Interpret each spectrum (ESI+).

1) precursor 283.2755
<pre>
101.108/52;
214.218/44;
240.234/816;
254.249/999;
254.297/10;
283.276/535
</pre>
Likely formula C17H34N2O ([M+H]+, ion C17H35N2O+). (p = 0.88). Observed at 7.1 min.
Peak assignments: 101.108: C5H13N2+; 214.218: C13H28NO+ loss of C4H7N; 240.234: C15H30NO+ loss of C2H5N; 254.249: C16H32NO+ loss of CH3N; 283.276: C17H35N2O+ (precursor)
Chance of each structure for C17H34N2O [M+H]+: 1-(1,4-diazepan-1-yl)dodecan-1-one, CCCCCCCCCCCC(=O)N1CCCNCC1: 10%; N-methyl-N-pyrrolidin-3-yldodecanamide, CCCCCCCCCCCC(=O)N(C)C1CCNC1: 4%; other: 86%

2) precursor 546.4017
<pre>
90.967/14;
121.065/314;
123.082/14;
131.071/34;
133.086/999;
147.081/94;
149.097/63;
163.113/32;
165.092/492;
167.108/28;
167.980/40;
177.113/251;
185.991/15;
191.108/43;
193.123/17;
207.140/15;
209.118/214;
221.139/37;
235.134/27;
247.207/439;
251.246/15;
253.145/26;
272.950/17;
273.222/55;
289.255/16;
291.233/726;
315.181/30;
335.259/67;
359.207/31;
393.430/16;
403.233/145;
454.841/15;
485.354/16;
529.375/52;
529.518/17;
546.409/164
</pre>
Tentatively CCCCCCCCCc1ccc(OCCOCCOCCOCCOCCOCCOCCO)cc1 or a related isomer (C29H52O8, [M+NH4]+). (p = 0.51). Observed at 6.9 min.
Peak assignments: 121.065: C8H9O+; 147.081: C10H11O+; 149.097: C10H13O+; 165.092: C10H13O2+; 191.108: C12H15O2+; 209.118: C12H17O3+; 247.207: C17H27O+; 273.222: C19H29O+; 291.233: C19H31O2+; 403.233: C20H35O8+; 529.375: C29H53O8+ loss of NH3
Chance of each structure for C29H52O8 [M+NH4]+: CCCCCCCCCc1ccc(OCCOCCOCCOCCOCCOCCOCCO)cc1: 21%; CCCCCCC(C)(C)c1ccc(OCCOCCOCCOCCOCCOCCOCCO)cc1: 17%; other: 62%

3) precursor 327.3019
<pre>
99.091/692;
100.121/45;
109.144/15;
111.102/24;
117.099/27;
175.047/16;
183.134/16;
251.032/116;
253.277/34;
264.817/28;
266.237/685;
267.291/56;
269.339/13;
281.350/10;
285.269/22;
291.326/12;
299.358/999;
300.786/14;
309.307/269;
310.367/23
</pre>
Best ion formula, uncertain: C19H39N2O2+. A better scan would help confirm this. Much of the strong signal is not assigned to this ion. Observed at 7.1 min.

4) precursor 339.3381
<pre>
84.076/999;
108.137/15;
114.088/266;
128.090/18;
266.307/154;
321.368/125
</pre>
Best ion formula, uncertain: C21H43N2O+. A better scan would help confirm this. Much of the strong signal is not assigned to this ion. Observed at 6.9 min.

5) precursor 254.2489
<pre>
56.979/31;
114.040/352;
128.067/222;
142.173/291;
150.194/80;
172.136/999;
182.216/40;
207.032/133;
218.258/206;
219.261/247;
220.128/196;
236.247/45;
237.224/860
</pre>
Best ion formula, uncertain: C16H32NO+. A better scan would help confirm this. Much of the strong signal is not assigned to this ion. Observed at 7.1 min.

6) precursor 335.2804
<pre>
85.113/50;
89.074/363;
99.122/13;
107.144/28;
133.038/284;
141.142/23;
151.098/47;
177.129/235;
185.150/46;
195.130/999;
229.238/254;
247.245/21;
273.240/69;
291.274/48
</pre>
The ion is C18H39O5+. A better scan would help confirm this. Much of the strong signal is not assigned to this ion. Observed at 6.5 min.

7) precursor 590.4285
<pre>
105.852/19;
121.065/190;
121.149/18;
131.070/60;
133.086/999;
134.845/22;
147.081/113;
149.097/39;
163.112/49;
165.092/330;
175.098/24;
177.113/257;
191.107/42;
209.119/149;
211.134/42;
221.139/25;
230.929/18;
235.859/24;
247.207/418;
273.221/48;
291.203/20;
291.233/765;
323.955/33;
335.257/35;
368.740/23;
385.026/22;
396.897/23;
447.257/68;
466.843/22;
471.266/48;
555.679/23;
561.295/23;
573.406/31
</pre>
Tentatively CCCCCCCCCc1ccc(OCCOCCOCCOCCOCCOCCOCCOCCO)cc1 or a related isomer (C31H56O9, [M+NH4]+). (p = 0.52). Observed at 6.9 min.
Peak assignments: 121.065: C8H9O+; 131.070: C6H11O3+; 147.081: C10H11O+; 163.112: C11H15O+; 165.092: C10H13O2+; 191.107: C12H15O2+; 209.119: C12H17O3+; 211.134: C12H19O3+; 247.207: C17H27O+; 291.233: C19H31O2+
Chance of each structure for C31H56O9 [M+NH4]+: CCCCCCCCCc1ccc(OCCOCCOCCOCCOCCOCCOCCOCCO)cc1: 29%; CCC(C)CCC(CC)c1ccc(OCCOCCOCCOCCOCCOCCOCCOCCO)cc1: 4%; CCCCCCC(C)(C)c1ccc(OCCOCCOCCOCCOCCOCCOCCOCCO)cc1: 4%; CCCCC(CCCC)c1ccc(OCCOCCOCCOCCOCCOCCOCCOCCO)cc1: 3%; other: 60%

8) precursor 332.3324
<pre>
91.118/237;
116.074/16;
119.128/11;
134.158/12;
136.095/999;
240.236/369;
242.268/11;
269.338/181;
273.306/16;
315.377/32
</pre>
Best ion formula, uncertain: C23H42N+. A better scan would help confirm this. Much of the strong signal is not assigned to this ion. Observed at 7.0 min.

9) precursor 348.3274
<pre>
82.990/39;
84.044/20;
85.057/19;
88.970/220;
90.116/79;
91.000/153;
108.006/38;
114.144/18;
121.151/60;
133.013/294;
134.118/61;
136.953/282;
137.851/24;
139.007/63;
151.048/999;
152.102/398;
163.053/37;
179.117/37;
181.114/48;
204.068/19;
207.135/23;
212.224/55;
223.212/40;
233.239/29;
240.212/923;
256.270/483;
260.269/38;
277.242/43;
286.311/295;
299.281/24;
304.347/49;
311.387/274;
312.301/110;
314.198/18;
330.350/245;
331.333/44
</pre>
Best ion formula, uncertain: C23H42NO+. A better scan would help confirm this. Much of the strong signal is not assigned to this ion. Observed at 6.5 min.

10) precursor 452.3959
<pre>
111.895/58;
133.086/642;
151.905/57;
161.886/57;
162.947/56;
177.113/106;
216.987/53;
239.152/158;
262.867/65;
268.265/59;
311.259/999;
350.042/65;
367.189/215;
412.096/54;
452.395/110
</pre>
The ion is C24H54NO6+. A better scan would help confirm this. Observed at 6.8 min.

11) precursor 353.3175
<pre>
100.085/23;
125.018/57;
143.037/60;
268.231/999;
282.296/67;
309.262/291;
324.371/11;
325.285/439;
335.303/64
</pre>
Best ion formula, uncertain: C21H41N2O2+. A better scan would help confirm this. Much of the strong signal is not assigned to this ion. Observed at 7.0 min.

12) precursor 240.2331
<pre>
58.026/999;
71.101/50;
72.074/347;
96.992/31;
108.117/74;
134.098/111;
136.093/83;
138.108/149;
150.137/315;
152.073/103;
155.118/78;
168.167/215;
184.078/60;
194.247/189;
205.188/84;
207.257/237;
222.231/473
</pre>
Best ion formula, uncertain: C15H30NO+. Possibly formed in the source. Much of the strong signal is not assigned to this ion. Observed at 7.2 min.

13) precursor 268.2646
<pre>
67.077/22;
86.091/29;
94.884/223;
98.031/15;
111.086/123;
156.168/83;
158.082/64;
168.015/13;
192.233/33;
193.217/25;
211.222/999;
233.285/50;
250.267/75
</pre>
Best ion formula, uncertain: C17H34NO+. A better scan would help confirm this. Much of the strong signal is not assigned to this ion. Observed at 6.5 min.

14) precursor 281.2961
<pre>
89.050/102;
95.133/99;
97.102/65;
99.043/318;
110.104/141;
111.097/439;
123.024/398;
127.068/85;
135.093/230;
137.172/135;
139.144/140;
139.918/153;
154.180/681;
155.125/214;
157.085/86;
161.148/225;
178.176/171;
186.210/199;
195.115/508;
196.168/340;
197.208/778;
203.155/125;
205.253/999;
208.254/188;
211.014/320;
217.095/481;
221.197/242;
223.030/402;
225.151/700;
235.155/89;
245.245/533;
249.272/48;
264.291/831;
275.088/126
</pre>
Fragments with one fitting formula: 97.102 C7H13+. Observed at 6.9 min.

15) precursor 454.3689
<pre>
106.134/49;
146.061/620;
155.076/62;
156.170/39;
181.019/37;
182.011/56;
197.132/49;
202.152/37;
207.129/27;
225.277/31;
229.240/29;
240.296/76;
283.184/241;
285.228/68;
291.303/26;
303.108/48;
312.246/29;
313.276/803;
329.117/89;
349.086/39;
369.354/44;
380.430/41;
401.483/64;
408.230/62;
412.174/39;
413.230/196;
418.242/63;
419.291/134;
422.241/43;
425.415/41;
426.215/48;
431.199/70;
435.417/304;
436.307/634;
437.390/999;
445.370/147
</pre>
Best ion formula, uncertain: C30H48NO2+. A better scan would help confirm this. Much of the strong signal is not assigned to this ion. Observed at 6.5 min.

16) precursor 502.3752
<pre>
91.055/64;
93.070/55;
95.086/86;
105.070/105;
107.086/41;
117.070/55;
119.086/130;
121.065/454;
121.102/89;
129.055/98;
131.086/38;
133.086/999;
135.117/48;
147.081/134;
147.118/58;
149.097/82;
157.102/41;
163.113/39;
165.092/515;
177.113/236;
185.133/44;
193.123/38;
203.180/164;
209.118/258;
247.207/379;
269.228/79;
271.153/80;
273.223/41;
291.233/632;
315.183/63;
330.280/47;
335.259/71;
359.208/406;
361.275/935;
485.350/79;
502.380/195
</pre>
Tentatively CCCCCCCCCc1ccc(OCCOCCOCCOCCOCCOCCO)cc1 or a related isomer (C27H48O7, [M+NH4]+). (p = 0.51). Observed at 6.9 min.
Peak assignments: 91.055: C7H7+; 93.070: C7H9+; 95.086: C7H11+; 105.070: C8H9+; 107.086: C8H11+; 117.070: C9H9+; 119.086: C9H11+; 121.065: C8H9O+; 121.102: C9H13+; 129.055: C6H9O3+; 135.117: C10H15+; 147.081: C10H11O+; 147.118: C11H15+; 149.097: C10H13O+; 157.102: C12H13+; 165.092: C10H13O2+; 185.133: C14H17+; 203.180: C15H23+; 209.118: C12H17O3+; 247.207: C17H27O+; 269.228: C20H29+; 273.223: C19H29O+; 359.208: C18H31O7+; 485.350: C27H49O7+ loss of NH3; 502.380: C27H52NO7+ (precursor)
Chance of each structure for C27H48O7 [M+NH4]+: CCCCCCCCCc1ccc(OCCOCCOCCOCCOCCOCCO)cc1: 21%; CCCCCCC(C)(C)c1ccc(OCCOCCOCCOCCOCCOCCO)cc1: 9%; other: 70%

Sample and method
Species: Homo sapiens
Acquired on: LTQ Orbitrap Velos
Preparation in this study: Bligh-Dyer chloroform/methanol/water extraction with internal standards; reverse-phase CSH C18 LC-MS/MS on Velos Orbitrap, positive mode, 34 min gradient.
Sample metadata: treatment: viral protein S plasmid; time: 48 h; strain: HEK293T; material: cells
Data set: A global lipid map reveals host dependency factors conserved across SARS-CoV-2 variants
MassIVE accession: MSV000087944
